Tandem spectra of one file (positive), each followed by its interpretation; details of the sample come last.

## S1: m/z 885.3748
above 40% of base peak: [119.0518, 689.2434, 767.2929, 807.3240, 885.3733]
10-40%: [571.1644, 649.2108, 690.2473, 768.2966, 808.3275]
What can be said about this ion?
Ion formula probably C42H61O20+. This ion alone may not settle the call. Retention 396 s.

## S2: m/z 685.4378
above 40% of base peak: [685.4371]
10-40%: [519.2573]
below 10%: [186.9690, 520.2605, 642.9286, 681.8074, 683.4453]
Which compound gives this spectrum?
Ion formula probably C42H63NaO4P+. This ion alone may not settle the call. Retention 397 s.

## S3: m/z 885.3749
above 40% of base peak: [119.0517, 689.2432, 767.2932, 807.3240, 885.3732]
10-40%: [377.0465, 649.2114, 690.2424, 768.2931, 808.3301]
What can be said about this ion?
Ion formula probably C42H61O20+. This ion alone may not settle the call. Retention 397 s.

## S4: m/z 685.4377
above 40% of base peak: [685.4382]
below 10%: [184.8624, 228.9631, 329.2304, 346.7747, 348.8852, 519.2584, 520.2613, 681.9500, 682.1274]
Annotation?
Ion formula probably C42H63NaO4P+. This ion alone may not settle the call. Retention 398 s.

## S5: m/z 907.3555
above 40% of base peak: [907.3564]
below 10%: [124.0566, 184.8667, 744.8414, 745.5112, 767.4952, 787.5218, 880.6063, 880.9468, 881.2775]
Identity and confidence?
Ion formula probably C42H60NaO20+. This scan alone may not settle the call. Retention 399 s.

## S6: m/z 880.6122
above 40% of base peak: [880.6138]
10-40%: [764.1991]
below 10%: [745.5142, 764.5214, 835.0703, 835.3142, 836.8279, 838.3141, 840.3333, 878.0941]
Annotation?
Formula: undetermined. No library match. Retention 413 s.

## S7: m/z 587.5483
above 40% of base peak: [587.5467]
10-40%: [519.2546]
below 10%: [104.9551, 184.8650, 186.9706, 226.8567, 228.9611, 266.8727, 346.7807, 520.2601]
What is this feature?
Likely inorganic or metal-containing ion. This scan alone may not settle the call. Retention 419 s.

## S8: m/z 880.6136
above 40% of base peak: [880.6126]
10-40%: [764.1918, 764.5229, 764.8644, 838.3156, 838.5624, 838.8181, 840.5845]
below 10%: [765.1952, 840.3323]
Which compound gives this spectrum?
Neutral losses: C3H6 to 838.5624. Formula: undetermined. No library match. Retention 426 s.

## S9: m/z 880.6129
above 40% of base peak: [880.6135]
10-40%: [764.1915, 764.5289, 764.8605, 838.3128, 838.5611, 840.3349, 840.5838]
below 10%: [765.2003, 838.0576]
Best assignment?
Neutral losses: C3H6 to 838.5611. Formula: undetermined. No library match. Retention 429 s.

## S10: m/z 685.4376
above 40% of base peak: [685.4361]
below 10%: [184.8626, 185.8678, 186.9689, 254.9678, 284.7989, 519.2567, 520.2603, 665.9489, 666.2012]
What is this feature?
Ion formula probably C42H63NaO4P+. This ion alone may not settle the call. Retention 430 s.

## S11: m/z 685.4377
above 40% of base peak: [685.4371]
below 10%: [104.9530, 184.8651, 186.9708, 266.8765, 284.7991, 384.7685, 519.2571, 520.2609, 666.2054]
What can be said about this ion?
Ion formula probably C42H63NaO4P+. This ion alone may not settle the call. Retention 432 s.

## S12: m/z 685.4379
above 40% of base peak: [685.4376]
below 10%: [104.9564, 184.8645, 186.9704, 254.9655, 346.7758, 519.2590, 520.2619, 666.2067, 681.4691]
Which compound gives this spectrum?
Ion formula probably C42H63NaO4P+. This ion alone may not settle the call. Retention 433 s.

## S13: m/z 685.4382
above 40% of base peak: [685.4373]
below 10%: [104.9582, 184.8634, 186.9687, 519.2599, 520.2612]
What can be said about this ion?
Ion formula probably C42H63NaO4P+. This ion alone may not settle the call. Retention 435 s.

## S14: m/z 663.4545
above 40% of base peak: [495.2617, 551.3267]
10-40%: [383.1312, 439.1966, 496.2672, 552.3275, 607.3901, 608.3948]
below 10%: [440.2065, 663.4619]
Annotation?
Ion formula probably C42H64O4P+. The call may need more than this one scan. Retention 503 s.

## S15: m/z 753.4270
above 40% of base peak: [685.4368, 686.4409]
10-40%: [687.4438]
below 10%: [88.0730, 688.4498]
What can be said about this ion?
Tentative formulas, best first: C40H67O9P2+ (score 0.10, explains 76%). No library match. Retention 503 s.

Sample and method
Source: Paenibacillus
Acquired on: impact HD
Study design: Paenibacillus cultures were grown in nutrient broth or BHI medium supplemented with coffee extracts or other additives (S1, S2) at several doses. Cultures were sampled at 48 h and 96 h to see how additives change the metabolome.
Time: 96 h
Material: bacterial culture extract
Medium: Nutrient Broth
Study: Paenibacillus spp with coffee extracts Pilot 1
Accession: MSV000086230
